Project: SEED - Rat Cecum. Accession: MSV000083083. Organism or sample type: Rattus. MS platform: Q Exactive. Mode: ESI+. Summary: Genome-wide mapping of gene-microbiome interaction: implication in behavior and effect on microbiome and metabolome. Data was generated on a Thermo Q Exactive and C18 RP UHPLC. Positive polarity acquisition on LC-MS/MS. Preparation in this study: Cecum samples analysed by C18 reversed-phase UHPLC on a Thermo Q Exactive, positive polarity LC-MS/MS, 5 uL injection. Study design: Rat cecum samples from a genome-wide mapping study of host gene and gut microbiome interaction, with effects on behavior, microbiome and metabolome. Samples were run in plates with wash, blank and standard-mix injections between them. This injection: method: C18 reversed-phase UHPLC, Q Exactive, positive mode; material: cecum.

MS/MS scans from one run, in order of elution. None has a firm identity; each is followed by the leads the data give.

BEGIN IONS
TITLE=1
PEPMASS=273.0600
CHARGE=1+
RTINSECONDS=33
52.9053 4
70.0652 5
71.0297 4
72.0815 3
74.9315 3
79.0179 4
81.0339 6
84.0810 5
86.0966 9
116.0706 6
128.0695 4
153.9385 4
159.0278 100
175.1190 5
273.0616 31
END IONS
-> C10H10N4NaO4+; most likely C10H10N4O4 as [M+Na]+. No structure assigned. (p = 0.79).
Peak assignments: m/z 70.0652 C4H8N+ | m/z 81.0339 C5H5O+ | m/z 159.0278 C5H4N4NaO+ | m/z 273.0616 C10H10N4NaO4+ precursor
Chance of each structure for C10H10N4O4 [M+Na]+: O=c1[nH]cnc2c1ncn2C1OC(CO)C2OC21 (0.09) | O=c1[nH]cnc2c1ncn2C1OC(CO)=CC1O (0.03) | other (0.88)

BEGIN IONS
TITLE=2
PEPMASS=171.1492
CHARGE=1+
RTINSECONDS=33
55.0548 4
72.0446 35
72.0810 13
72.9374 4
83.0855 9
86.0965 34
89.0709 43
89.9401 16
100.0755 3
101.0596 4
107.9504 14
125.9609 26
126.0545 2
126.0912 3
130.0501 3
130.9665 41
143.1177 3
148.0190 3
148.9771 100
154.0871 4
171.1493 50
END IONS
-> Ion formula probably C9H19N2O+. Some main peaks are unassigned, so the spectrum may be mixed.

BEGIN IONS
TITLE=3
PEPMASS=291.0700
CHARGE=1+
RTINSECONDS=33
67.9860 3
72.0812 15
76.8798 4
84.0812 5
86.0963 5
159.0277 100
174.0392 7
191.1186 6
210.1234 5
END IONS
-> [M+Na]+ of C10H12N4O5, probably Inosine, O=c1nc[nH]c2c1ncn2C1OC(CO)C(O)C1O. Likely class: Purine nucleosides. (p = 0.73).
Peak assignments: m/z 72.0812 C4H10N+ | m/z 84.0812 C5H10N+ | m/z 159.0277 C5H4N4NaO+ | m/z 174.0392 C6H8NO5+
Chance of each structure for C10H12N4O5 [M+Na]+: Inosine, O=c1nc[nH]c2c1ncn2C1OC(CO)C(O)C1O (0.73) | Allopurinol riboside, OCC1OC(n2ncc3c(O)ncnc32)C(O)C1O (0.06) | other (0.21)

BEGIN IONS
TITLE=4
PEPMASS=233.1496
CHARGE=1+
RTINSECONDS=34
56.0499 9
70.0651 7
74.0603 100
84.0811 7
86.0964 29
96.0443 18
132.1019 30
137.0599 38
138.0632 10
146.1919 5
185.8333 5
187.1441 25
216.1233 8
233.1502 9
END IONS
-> C10H21N2O4+; most likely C10H20N2O4 as [M+H]+. No structure assigned. Likely class: Carboxylic acids and derivatives. (p = 0.94).
Peak assignments: m/z 56.0499 C3H6N+ | m/z 70.0651 C4H8N+ | m/z 74.0603 C3H8NO+ | m/z 84.0811 C5H10N+ | m/z 86.0964 C5H12N+ | m/z 96.0443 C5H6NO+ | m/z 132.1019 C6H14NO2+ | m/z 137.0599 C8H9O2+ (C2H12N2O2 lost) | m/z 187.1441 C9H19N2O2+ (CH2O2 lost) | m/z 216.1233 C10H18NO4+ (NH3 lost) | m/z 233.1502 C10H21N2O4+ precursor
Chance of each structure for C10H20N2O4 [M+H]+: Threonylleucine, CC(C)CC(NC(=O)C(N)C(C)O)C(=O)O (0.30) | Thr-Ile, CCC(C)C(NC(=O)C(N)C(C)O)C(=O)O (0.10) | other (0.60)

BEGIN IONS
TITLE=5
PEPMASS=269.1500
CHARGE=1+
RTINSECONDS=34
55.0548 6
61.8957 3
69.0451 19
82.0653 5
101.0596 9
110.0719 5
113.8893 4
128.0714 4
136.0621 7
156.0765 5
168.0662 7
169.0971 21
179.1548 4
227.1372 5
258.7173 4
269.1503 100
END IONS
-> Ion formula probably C13H21N2O4+. This scan alone may not settle the call. (p = 0.76).
Peak assignments: m/z 55.0548 C4H7+ | m/z 69.0451 C3H5N2+ | m/z 82.0653 C5H8N+ | m/z 101.0596 C5H9O2+ | m/z 128.0714 C6H10NO2+ | m/z 136.0621 C7H8N2O+• | m/z 168.0662 C8H10NO3+ | m/z 169.0971 C8H13N2O2+ | m/z 179.1548 C11H19N2+ (C2H2O4 lost) | m/z 269.1503 C13H21N2O4+ precursor
Chance of each structure for C13H21N2O4 [M]+: O=C(O)CCCCn1cc[n+](CCCCC(=O)O)c1 (in silico) (0.10) | other (0.90)

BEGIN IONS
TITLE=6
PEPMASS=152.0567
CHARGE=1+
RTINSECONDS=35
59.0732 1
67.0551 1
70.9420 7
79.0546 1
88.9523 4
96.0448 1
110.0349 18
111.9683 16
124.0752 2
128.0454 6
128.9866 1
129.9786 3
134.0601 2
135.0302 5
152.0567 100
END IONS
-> Composition C5H6N5O+; not identified further.

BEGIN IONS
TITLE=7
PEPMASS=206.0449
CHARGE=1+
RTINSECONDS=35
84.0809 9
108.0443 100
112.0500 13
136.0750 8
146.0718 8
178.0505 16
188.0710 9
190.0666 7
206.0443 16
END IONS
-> Composition C10H8NO4+; not identified further. This scan alone may not settle the call. (p = 0.97).
Peak assignments: m/z 108.0443 C6H6NO+ (C4H2O3 lost) | m/z 178.0505 C9H8NO3+ (CO lost) | m/z 206.0443 C10H8NO4+ precursor

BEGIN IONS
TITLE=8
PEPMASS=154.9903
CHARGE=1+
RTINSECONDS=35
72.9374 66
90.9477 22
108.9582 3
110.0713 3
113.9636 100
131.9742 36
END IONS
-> Likely inorganic or metal-containing ion. (p = 0.80)

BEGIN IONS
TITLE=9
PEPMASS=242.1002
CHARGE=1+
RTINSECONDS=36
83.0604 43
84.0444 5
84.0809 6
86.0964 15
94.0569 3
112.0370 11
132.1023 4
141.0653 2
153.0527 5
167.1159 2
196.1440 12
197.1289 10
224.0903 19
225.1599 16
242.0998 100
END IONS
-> Composition C9H17NNaO5+; not identified further.

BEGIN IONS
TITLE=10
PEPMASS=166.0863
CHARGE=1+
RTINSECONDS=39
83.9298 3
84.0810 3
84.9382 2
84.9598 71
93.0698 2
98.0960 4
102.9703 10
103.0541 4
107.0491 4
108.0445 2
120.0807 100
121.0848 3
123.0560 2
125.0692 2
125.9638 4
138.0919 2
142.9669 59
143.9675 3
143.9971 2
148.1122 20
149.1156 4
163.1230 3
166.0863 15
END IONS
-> [M+H]+ of C9H11NO2, probably Phenylalanine, NC(Cc1ccccc1)C(=O)O. Some main peaks are unassigned, so the spectrum may be mixed.

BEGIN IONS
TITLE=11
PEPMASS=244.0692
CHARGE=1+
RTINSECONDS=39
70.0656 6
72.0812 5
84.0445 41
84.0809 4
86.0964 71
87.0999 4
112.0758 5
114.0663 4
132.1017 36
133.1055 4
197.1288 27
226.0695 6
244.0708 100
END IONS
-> By mass alone: 114.0663 C4H8N3O+, 112.0758 C6H10NO+, 84.0445 C4H6NO+, 70.0656 C4H8N+. Possible markers: 84.0445 (glutamate or glutamine fragment). No formula scored well. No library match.

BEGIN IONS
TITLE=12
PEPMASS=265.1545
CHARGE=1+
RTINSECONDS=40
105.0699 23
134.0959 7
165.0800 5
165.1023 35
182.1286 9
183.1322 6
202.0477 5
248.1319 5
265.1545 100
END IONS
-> Ion formula probably C14H21N2O3+. (p = 0.60).
Peak assignments: m/z 105.0699 C8H9+ | m/z 134.0959 C9H12N+ | m/z 165.1023 C9H13N2O+ | m/z 265.1545 C14H21N2O3+ precursor

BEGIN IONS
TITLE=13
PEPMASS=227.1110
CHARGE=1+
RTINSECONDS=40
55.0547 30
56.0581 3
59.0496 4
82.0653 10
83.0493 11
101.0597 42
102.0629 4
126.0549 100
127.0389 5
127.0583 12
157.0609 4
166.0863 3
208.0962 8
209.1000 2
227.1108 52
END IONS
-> C11H16NO4+; most likely C11H15NO4 as [M+H]+. No structure assigned. What was isolated is the M+1 isotope of that ion. (p = 0.89)

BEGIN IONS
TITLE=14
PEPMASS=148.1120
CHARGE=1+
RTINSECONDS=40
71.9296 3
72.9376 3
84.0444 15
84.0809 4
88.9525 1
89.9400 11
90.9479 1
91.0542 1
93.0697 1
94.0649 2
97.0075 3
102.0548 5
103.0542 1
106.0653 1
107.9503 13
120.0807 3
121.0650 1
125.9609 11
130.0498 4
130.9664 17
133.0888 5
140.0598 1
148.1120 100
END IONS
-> Composition C10H14N+; not identified further. Another ion of the same compound would help confirm this.

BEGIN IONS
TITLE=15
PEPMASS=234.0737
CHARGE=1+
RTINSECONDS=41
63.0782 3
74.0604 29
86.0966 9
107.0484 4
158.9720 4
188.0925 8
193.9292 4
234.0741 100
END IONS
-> Ion formula probably C10H13NNaO4+. Another ion of the same compound would help confirm this. (p = 0.87).
Peak assignments: m/z 74.0604 C3H8NO+ | m/z 107.0484 C7H7O+ | m/z 234.0741 C10H13NNaO4+ precursor

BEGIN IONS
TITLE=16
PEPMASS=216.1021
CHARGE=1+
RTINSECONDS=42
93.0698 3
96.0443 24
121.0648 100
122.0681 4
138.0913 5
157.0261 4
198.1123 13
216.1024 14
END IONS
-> C13H14NO2+; most likely C13H13NO2 as [M+H]+. No structure assigned. (p = 0.80).
Peak assignments: m/z 96.0443 C5H6NO+ | m/z 121.0648 C8H9O+ (C5H5NO lost) | m/z 216.1024 C13H14NO2+ precursor

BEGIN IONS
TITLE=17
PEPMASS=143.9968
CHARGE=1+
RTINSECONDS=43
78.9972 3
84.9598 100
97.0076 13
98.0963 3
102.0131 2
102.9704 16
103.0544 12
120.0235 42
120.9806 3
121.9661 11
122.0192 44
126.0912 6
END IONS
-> Likely inorganic or metal-containing ion. This scan alone may not settle the call. (p = 0.78)

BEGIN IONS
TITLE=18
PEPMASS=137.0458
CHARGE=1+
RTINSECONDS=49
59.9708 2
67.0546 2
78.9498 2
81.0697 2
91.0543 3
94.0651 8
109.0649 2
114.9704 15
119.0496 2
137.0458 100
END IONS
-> Composition C5H5N4O+; not identified further.

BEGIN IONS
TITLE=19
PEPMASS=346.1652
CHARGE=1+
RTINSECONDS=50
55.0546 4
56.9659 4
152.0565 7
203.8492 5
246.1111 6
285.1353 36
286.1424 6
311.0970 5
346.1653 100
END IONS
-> Ion formula probably C19H24NO5+. This scan alone may not settle the call. (p = 0.70).
Peak assignments: m/z 55.0546 C4H7+ | m/z 285.1353 C17H19NO3+• | m/z 346.1653 C19H24NO5+ precursor
Chance of each structure for C19H23NO5 [M+H]+: Tretoquinol, COc1cc(CC2NCCc3cc(O)c(O)cc32)cc(OC)c1OC (0.12) | other (0.88)
